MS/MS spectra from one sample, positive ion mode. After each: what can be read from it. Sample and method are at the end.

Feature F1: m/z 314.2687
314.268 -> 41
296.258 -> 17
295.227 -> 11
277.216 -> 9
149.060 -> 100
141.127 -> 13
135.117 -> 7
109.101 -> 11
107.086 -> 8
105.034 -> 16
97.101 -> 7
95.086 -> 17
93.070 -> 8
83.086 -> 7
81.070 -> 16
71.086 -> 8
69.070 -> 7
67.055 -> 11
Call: Ion formula C18H36NO3+; adduct and structure open. RT = 3.2 min

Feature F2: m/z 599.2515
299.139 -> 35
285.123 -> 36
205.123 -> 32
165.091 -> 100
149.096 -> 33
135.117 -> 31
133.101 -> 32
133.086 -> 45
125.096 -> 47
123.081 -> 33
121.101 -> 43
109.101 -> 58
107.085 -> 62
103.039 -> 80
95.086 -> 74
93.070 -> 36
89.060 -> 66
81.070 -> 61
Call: Best ion formula, uncertain: C33H35N4O7+. A better scan would help confirm this. Estimated probability 0.64. RT = 3.2 min.
Chance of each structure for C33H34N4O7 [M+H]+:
C=CC1=C(C)C(=Cc2[nH]c(C(=O)c3[nH]c(C=C4NC(=O)C(C)=C4C=C)c(C)c3CCC(=O)O)c(CCC(=O)O)c2C)NC1=O: 18%
none of these: 82%
Peaks:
m/z 81.070 C6H9+
m/z 93.070 C7H9+
m/z 95.086 C7H11+
m/z 103.039 C4H7O3+
m/z 107.085 C8H11+
m/z 109.101 C8H13+
m/z 121.101 C9H13+
m/z 123.081 C8H11O+
m/z 125.096 C8H13O+
m/z 133.101 C10H13+
m/z 135.117 C10H15+
m/z 149.096 C10H13O+
m/z 165.091 C10H13O2+
m/z 205.123 C13H17O2+
m/z 285.123 C16H17N2O3+
m/z 299.139 C17H19N2O3+

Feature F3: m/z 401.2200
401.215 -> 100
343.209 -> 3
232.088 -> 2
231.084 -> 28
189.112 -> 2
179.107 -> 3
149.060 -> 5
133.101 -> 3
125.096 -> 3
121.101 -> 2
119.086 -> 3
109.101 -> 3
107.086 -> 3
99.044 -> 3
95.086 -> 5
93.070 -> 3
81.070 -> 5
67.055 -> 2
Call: Low-mass fragments fit 133.101 C10H13+, 121.101 C9H13+, 119.086 C9H11+, 109.101 C8H13+, 107.086 C8H11+, 95.086 C7H11+, 93.070 C7H9+, 81.070 C6H9+, 67.055 C5H7+. No confident formula. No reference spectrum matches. RT = 3.2 min

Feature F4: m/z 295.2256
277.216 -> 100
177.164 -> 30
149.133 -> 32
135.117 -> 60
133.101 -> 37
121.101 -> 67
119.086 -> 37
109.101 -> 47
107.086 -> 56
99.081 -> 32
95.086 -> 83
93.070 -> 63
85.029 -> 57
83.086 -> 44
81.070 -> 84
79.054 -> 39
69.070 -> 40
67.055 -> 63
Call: Best ion formula, uncertain: C18H31O3+. Estimated probability 0.80. RT = 3.3 min.
Peaks:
m/z 67.055 C5H7+
m/z 69.070 C5H9+
m/z 79.054 C6H7+
m/z 81.070 C6H9+
m/z 83.086 C6H11+
m/z 85.029 C4H5O2+
m/z 93.070 C7H9+
m/z 95.086 C7H11+
m/z 99.081 C6H11O+
m/z 107.086 C8H11+
m/z 109.101 C8H13+
m/z 119.086 C9H11+
m/z 121.101 C9H13+
m/z 133.101 C10H13+
m/z 135.117 C10H15+
m/z 149.133 C11H17+
m/z 177.164 C13H21+
m/z 277.216 C18H29O2+

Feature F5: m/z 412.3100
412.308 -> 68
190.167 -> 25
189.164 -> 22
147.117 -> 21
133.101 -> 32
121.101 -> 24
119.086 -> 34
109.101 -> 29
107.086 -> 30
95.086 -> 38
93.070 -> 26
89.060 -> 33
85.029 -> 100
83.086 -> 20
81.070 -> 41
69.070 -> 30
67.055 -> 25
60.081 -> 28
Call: Low-mass fragments fit 147.117 C11H15+, 133.101 C10H13+, 121.101 C9H13+, 119.086 C9H11+, 109.101 C8H13+, 107.086 C8H11+, 95.086 C7H11+, 93.070 C7H9+, 89.060 C4H9O2+, 85.029 C4H5O2+, 83.086 C6H11+, 81.070 C6H9+, 69.070 C5H9+, 67.055 C5H7+, 60.081 C3H10N+. No confident formula. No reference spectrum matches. RT = 3.5 min

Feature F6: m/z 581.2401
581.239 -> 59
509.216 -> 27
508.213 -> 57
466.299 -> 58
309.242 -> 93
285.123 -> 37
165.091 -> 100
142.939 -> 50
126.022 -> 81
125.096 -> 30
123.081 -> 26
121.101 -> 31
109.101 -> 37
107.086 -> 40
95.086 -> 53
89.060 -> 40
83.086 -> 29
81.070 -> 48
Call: Best ion formula, uncertain: C33H33N4O6+. A better scan would help confirm this. Estimated probability 0.85. RT = 3.8 min.
Peaks:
m/z 81.070 C6H9+
m/z 83.086 C6H11+
m/z 95.086 C7H11+
m/z 107.086 C8H11+
m/z 109.101 C8H13+
m/z 121.101 C9H13+
m/z 123.081 C8H11O+
m/z 125.096 C8H13O+
m/z 165.091 C10H13O2+
m/z 285.123 C16H17N2O3+
m/z 508.213 C32H30NO5+
m/z 581.239 C33H33N4O6+ (precursor)

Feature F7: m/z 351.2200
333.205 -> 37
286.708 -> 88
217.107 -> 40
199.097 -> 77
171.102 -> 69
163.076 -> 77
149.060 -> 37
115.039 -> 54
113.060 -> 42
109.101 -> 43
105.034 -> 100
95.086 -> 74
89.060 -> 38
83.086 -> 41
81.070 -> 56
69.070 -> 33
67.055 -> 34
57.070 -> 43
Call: Ion C20H31O5+, likely [M+H]+ of C20H30O5; structure open. Estimated probability 0.74. RT = 3.8 min.
Peaks:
m/z 57.070 C4H9+
m/z 67.055 C5H7+
m/z 69.070 C5H9+
m/z 81.070 C6H9+
m/z 83.086 C6H11+
m/z 95.086 C7H11+
m/z 105.034 C7H5O+
m/z 109.101 C8H13+
m/z 113.060 C6H9O2+
m/z 115.039 C5H7O3+
m/z 149.060 C9H9O2+
m/z 163.076 C10H11O2+
m/z 171.102 C9H15O3+
m/z 199.097 C10H15O4+
m/z 217.107 C10H17O5+
m/z 333.205 C20H29O4+

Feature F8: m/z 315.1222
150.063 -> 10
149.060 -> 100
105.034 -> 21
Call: Likely Diethylene glycol dibenzoate, O=C(OCCOCCOC(=O)c1ccccc1)c1ccccc1 (C18H18O5, [M+H]+). Estimated probability 0.84. RT = 3.8 min.
Chance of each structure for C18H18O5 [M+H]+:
Diethylene glycol dibenzoate, O=C(OCCOCCOC(=O)c1ccccc1)c1ccccc1: 84%
none of these: 16%
Peaks:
m/z 105.034 C7H5O+ benzoyl
m/z 149.060 C9H9O2+ (*CCOC(=O)c1ccccc1)

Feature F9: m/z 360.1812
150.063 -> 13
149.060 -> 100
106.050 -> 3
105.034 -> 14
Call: Best ion formula, uncertain: C20H26NO5+. Estimated probability 0.53. RT = 3.9 min.
Peaks:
m/z 105.034 C7H5O+
m/z 149.060 C9H9O2+

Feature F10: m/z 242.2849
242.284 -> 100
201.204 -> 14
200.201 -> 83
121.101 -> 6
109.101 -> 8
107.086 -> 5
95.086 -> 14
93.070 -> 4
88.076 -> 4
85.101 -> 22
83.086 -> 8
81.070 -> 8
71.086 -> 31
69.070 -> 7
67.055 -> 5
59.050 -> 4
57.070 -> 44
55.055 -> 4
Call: Ion formula C16H36N+; adduct and structure open. A better scan would help confirm this. RT = 4.0 min

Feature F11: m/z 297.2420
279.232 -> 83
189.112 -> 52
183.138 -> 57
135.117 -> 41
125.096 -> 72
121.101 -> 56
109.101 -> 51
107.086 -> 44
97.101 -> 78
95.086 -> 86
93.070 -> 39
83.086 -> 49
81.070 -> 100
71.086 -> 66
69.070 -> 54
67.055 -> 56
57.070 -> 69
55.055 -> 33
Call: Ion formula C18H33O3+; adduct and structure open. A better scan would help confirm this. Estimated probability 0.97. RT = 4.2 min.
Peaks:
m/z 55.055 C4H7+
m/z 57.070 C4H9+
m/z 67.055 C5H7+
m/z 69.070 C5H9+
m/z 71.086 C5H11+
m/z 81.070 C6H9+
m/z 83.086 C6H11+
m/z 93.070 C7H9+
m/z 95.086 C7H11+
m/z 97.101 C7H13+
m/z 107.086 C8H11+
m/z 109.101 C8H13+
m/z 121.101 C9H13+
m/z 125.096 C8H13O+
m/z 135.117 C10H15+
m/z 183.138 C11H19O2+
m/z 279.232 C18H31O2+

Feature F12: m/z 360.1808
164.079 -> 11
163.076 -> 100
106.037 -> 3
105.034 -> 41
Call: Tentatively Di(propylene glycol) dibenzoate, CC(COCC(C)OC(=O)c1ccccc1)OC(=O)c1ccccc1 (C20H22O5, [M+NH4]+). Likely class: Benzene and substituted derivatives. Estimated probability 0.63. RT = 4.2 min.
Chance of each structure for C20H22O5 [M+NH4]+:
Di(propylene glycol) dibenzoate, CC(COCC(C)OC(=O)c1ccccc1)OC(=O)c1ccccc1: 63%
2-(2-benzoyloxypropoxy)propyl benzoate, CC(COC(=O)c1ccccc1)OCC(C)OC(=O)c1ccccc1: 14%
2-(1-benzoyloxypropan-2-yloxy)propyl benzoate, CC(COC(=O)c1ccccc1)OC(C)COC(=O)c1ccccc1: 6%
3-(3-benzoyloxypropoxy)propyl benzoate, O=C(OCCCOCCCOC(=O)c1ccccc1)c1ccccc1: 4%
none of these: 13%
Peaks:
m/z 105.034 C7H5O+
m/z 163.076 C10H11O2+

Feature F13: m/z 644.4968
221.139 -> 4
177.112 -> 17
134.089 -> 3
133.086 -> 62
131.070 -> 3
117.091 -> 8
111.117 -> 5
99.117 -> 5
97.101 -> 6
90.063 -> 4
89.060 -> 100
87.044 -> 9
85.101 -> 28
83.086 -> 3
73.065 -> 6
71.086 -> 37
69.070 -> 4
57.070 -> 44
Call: Tentatively CCCCCCCCCCCCOCCOCCOCCOCCOCCOCCOCCOCCOCCOCCO or a related isomer (C32H66O11, [M+NH4]+). Likely class: Organooxygen compounds. Estimated probability 0.54. RT = 4.4 min.
Chance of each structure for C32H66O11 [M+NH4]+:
CCCCCCCCCCCCOCCOCCOCCOCCOCCOCCOCCOCCOCCOCCO: 54%
none of these: 46%
Peaks:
m/z 57.070 C4H9+
m/z 69.070 C5H9+
m/z 71.086 C5H11+
m/z 73.065 C4H9O+
m/z 85.101 C6H13+
m/z 87.044 C4H7O2+
m/z 89.060 C4H9O2+
m/z 97.101 C7H13+
m/z 99.117 C7H15+
m/z 111.117 C8H15+
m/z 117.091 C6H13O2+
m/z 133.086 C6H13O3+
m/z 177.112 C8H17O4+
m/z 221.139 C10H21O5+

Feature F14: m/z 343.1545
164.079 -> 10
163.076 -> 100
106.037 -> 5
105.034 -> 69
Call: Tentatively Di(propylene glycol) dibenzoate, CC(COCC(C)OC(=O)c1ccccc1)OC(=O)c1ccccc1 (C20H22O5, [M+H]+). Likely class: Benzene and substituted derivatives. Estimated probability 0.61. RT = 4.4 min.
Chance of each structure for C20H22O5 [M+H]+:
Di(propylene glycol) dibenzoate, CC(COCC(C)OC(=O)c1ccccc1)OC(=O)c1ccccc1: 61%
2-(2-benzoyloxypropoxy)propyl benzoate, CC(COC(=O)c1ccccc1)OCC(C)OC(=O)c1ccccc1: 11%
3-(3-benzoyloxypropoxy)propyl benzoate, O=C(OCCCOCCCOC(=O)c1ccccc1)c1ccccc1: 10%
2-(1-benzoyloxypropan-2-yloxy)propyl benzoate, CC(COC(=O)c1ccccc1)OC(C)COC(=O)c1ccccc1: 9%
none of these: 9%
Peaks:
m/z 105.034 C7H5O+
m/z 163.076 C10H11O2+

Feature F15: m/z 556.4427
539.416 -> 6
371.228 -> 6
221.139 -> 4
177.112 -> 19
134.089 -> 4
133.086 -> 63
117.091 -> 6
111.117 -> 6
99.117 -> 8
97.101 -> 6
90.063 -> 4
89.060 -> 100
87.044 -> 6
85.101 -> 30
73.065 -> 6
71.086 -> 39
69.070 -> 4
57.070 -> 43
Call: [M+NH4]+ of C28H58O9; probably Octaethylene glycol monododecyl ether, CCCCCCCCCCCCOCCOCCOCCOCCOCCOCCOCCOCCO or a near isomer. Estimated probability 0.74. RT = 4.4 min.
Chance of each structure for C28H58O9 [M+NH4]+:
Octaethylene glycol monododecyl ether, CCCCCCCCCCCCOCCOCCOCCOCCOCCOCCOCCOCCO: 74%
none of these: 26%
Peaks:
m/z 57.070 C4H9+
m/z 69.070 C5H9+
m/z 71.086 C5H11+
m/z 73.065 C4H9O+
m/z 85.101 C6H13+
m/z 87.044 C4H7O2+
m/z 89.060 C4H9O2+
m/z 97.101 C7H13+
m/z 99.117 C7H15+
m/z 111.117 C8H15+
m/z 117.091 C6H13O2+
m/z 133.086 C6H13O3+
m/z 177.112 C8H17O4+
m/z 371.228 C16H35O9+
m/z 539.416 C28H59O9+

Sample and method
Organism: Homo sapiens
Mass spectrometer: Q Exactive
Run details: time: day 6; method: C18 reverse phase, positive ESI, Q Exactive; extract: ethanol-water (9:1); material: feces
MassIVE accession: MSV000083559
